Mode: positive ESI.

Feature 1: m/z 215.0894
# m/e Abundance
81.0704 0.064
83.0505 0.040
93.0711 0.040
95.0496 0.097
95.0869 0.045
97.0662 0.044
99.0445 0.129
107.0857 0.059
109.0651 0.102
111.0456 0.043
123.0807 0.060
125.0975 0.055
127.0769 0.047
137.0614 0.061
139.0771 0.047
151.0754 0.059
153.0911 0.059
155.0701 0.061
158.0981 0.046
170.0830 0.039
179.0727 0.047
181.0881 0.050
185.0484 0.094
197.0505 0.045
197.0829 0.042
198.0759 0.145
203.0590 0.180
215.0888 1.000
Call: Ion formula probably C8H16NaO5+. This spectrum alone may not be enough to confirm it. Retention time: 0.7 min.

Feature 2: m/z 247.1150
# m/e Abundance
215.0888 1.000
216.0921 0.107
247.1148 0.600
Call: Losses from the precursor: CH4O to 215.0888. Ion formula probably C9H20NaO6+. Retention time: 0.8 min.

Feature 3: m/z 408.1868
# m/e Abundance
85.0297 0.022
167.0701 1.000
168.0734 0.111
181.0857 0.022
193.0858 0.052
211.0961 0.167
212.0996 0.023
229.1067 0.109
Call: Fragment formulas: 229.1067 C11H17O5+, 211.0961 C11H15O4+, 167.0701 C9H11O3+. Tentatively COc1cc(CC(O)CO)cc(OC)c1OC1OC(CO)C(O)C(O)C1O or a related isomer (C17H26O10, [M+NH4]+). Retention time: 0.8 min.
Ranked candidates for C17H26O10 [M+NH4]+: COc1cc(CC(O)CO)cc(OC)c1OC1OC(CO)C(O)C(O)C1O, p=0.53; Todatriol glucoside, COc1cc(CC(O)COC2OC(CO)C(O)C(O)C2O)cc(O)c1OC, p=0.10; COc1cc(CC(O)COC2OC(CO)C(O)C(O)C2O)cc(OC)c1O, p=0.06; none of these, p=0.31

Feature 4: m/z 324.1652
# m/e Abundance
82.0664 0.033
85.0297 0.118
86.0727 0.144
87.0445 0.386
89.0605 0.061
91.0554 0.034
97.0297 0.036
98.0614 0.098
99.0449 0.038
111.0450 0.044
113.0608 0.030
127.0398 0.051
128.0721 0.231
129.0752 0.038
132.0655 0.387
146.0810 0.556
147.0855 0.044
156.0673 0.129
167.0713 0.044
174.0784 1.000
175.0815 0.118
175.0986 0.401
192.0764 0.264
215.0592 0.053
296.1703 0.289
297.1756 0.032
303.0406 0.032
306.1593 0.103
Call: Losses from the precursor: CO to 296.1703. By mass alone: 146.0810 C6H12NO3+, 132.0655 C5H10NO3+, 87.0445 C4H7O2+. Retention time: 0.8 min.

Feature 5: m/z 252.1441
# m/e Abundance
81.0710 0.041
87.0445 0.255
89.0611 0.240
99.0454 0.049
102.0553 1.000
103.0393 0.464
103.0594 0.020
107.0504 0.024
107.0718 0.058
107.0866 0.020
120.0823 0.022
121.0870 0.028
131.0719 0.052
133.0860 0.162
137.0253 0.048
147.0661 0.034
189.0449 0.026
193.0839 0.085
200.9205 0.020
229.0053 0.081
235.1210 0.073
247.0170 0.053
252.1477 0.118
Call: Ion formula probably C10H22NO6+. Another ion of the same compound would help confirm this. Retention time: 0.9 min.

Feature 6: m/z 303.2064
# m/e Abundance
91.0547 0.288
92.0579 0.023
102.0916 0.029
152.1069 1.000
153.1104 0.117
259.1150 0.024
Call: Peaks explained: 152.1069 C9H14NO+, 91.0547 C7H7+. Ion formula probably C18H27N2O2+. Retention time: 0.9 min.

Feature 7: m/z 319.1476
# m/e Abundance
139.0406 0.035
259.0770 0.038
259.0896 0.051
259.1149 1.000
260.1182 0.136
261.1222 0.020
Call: Formula candidates: C17H23N2O2S+ 0.13. Retention time: 0.9 min.

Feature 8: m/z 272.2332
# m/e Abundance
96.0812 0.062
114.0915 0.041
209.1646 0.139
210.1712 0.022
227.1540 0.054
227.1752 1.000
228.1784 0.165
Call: Losses from the precursor: C2H7N to 227.1752. Formula candidates: C14H30N3O2+ 0.64. Top candidate: [M+H]+ of C14H29N3O2. If C14H30N3O2+: peaks explained: 227.1752 C12H23N2O2+, 209.1646 C12H21N2O+, 114.0915 C6H12NO+, 96.0812 C6H10N+. Retention time: 0.9 min.

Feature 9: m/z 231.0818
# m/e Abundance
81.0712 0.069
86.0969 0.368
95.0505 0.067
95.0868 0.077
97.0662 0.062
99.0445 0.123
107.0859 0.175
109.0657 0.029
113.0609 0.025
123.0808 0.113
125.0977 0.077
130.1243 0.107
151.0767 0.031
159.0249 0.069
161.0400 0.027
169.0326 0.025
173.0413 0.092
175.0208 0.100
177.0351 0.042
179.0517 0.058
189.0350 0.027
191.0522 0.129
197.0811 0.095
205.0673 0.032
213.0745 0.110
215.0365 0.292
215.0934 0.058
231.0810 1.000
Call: By mass alone: 123.0808 C8H11O+, 107.0859 C8H11+, 99.0445 C5H7O2+, 86.0969 C5H12N+. Commonly read as 86.0969 (leucine or isoleucine immonium), though other structures fit. Retention time: 1.0 min.

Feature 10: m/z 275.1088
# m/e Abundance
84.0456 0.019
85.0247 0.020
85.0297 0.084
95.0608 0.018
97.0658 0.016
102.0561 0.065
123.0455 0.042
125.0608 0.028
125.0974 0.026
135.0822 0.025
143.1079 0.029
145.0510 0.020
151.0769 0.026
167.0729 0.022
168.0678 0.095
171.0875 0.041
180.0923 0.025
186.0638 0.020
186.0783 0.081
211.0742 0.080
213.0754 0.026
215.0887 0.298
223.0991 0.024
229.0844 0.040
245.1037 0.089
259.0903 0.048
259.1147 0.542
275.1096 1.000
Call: Losses from the precursor: C2H4O2 to 215.0887. Ion formula probably C10H20NaO7+. This scan alone may not settle the call. Retention time: 1.0 min.

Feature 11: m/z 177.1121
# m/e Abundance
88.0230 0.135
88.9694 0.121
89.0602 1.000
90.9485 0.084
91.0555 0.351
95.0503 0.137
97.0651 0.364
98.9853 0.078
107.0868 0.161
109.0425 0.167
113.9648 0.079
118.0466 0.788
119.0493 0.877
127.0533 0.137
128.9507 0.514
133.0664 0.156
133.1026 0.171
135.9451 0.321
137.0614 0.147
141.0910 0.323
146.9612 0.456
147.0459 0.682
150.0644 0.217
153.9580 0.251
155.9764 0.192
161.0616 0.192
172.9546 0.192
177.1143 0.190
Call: Losses from the precursor: 2 H2O to 141.0910. Fragment formulas: 141.0910 C8H13O2+, 97.0651 C6H9O+, 89.0602 C4H9O2+. Ion formula probably C8H17O4+. Much of the strong signal is not assigned to this ion. Retention time: 1.0 min.

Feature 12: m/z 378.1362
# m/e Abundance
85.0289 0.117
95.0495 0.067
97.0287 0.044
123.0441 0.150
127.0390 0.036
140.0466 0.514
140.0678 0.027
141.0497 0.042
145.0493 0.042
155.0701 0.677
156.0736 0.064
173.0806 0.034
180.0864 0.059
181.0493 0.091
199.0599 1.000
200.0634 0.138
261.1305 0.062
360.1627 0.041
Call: By mass alone: 155.0701 C8H11O3+, 123.0441 C7H7O2+, 95.0495 C6H7O+, 85.0289 C4H5O2+. Formula candidates: C19H24NO5S+ 0.32; C13H25NNaO10+ 0.17. Retention time: 1.0 min.

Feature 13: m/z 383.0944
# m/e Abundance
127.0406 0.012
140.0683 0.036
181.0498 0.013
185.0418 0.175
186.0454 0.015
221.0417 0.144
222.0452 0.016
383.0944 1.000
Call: Losses from the precursor: C6H10O5 to 221.0417. Fragments: 221.0417 C9H10NaO5+, 185.0418 C6H10NaO5+, 181.0498 C9H9O4+. [M+Na]+ of C15H20O10; probably COc1cc(C(=O)OC2OC(CO)C(O)C(O)C2O)cc(O)c1OC or a near isomer. Retention time: 1.0 min.
Ranked candidates for C15H20O10 [M+Na]+: Benzoic acid + 1O, 2MeO, O-Hex, COc1cc(C(=O)OC2OC(CO)C(O)C(O)C2O)cc(OC)c1O, p=0.11; Glucosyringic acid, COc1cc(C(=O)O)cc(OC)c1OC1OC(CO)C(O)C(O)C1O, p=0.10; COc1cc(C(=O)OC2OC(CO)C(O)C(O)C2O)cc(O)c1OC, p=0.06; none of these, p=0.73

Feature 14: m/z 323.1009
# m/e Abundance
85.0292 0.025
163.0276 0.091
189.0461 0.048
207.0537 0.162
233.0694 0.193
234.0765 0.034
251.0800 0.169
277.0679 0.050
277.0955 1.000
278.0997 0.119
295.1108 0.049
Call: Likely metal adduct ion. Retention time: 1.0 min.

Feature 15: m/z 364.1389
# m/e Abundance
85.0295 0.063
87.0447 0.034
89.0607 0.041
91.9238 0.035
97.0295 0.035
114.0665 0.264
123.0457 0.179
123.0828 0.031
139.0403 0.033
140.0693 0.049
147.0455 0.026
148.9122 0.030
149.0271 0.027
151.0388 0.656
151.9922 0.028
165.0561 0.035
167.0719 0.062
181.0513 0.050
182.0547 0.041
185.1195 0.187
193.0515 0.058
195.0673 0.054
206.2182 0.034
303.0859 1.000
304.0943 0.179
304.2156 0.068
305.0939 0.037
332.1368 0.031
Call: Main product ions: 303.0859 C16H15O6+, 151.0388 C8H7O3+, 89.0607 C4H9O2+. Ion formula probably C18H22NO7+. Retention time: 1.0 min.

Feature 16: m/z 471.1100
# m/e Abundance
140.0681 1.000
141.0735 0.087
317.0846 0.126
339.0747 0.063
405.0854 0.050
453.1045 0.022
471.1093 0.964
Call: Ion formula C18H24NaO13+; adduct and structure open. Another ion of the same compound would help confirm this. Retention time: 1.1 min.

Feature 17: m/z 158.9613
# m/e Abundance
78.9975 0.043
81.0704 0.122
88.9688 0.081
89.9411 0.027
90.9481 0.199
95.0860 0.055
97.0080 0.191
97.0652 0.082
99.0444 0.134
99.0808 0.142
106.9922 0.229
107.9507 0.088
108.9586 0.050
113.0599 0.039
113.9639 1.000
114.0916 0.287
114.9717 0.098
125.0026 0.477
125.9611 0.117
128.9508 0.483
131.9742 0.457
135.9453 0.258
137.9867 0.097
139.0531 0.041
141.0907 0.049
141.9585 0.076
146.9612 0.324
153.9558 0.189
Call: Likely inorganic or metal-containing ion. Retention time: 1.1 min.

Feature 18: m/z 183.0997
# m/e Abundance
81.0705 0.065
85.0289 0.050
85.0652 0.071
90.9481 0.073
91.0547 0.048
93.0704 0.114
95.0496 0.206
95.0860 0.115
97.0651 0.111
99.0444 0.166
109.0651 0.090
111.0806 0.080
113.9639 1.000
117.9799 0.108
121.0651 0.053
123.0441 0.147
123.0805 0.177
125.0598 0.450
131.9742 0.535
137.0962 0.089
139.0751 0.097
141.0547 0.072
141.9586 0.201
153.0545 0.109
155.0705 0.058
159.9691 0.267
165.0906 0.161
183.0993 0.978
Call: By mass alone: 153.0545 C8H9O3+, 141.0547 C7H9O3+, 125.0598 C7H9O2+, 123.0805 C8H11O+, 123.0441 C7H7O2+, 111.0806 C7H11O+, 109.0651 C7H9O+, 85.0652 C5H9O+. Retention time: 1.1 min.

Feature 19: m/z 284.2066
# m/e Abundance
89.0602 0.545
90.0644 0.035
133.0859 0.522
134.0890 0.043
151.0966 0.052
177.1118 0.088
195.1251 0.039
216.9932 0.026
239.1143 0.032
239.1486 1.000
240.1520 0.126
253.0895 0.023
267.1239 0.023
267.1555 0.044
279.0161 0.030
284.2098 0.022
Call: Losses from the precursor: C2H7N to 239.1486. Assigned ions: 239.1486 C10H23O6+, 151.0966 C6H15O4+, 133.0859 C6H13O3+, 89.0602 C4H9O2+. Tentatively 3,6,9,12,15-Pentaoxaheptadecan-1-ol, CCOCCOCCOCCOCCOCCO (C12H26O6, [M+NH4]+). Likely class: Organooxygen compounds. Retention time: 1.1 min.
Ranked candidates for C12H26O6 [M+NH4]+: 3,6,9,12,15-Pentaoxaheptadecan-1-ol, CCOCCOCCOCCOCCOCCO, p=0.54; none of these, p=0.46

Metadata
Source given for the study: drinking fountain
Mass spectrometer: Q Exactive
Preparation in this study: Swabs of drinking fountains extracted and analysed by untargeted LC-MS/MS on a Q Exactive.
Material: drinking fountain swab
Setting: public drinking fountain
Title: Wide MS Course Human Habitat Group 5
Accession: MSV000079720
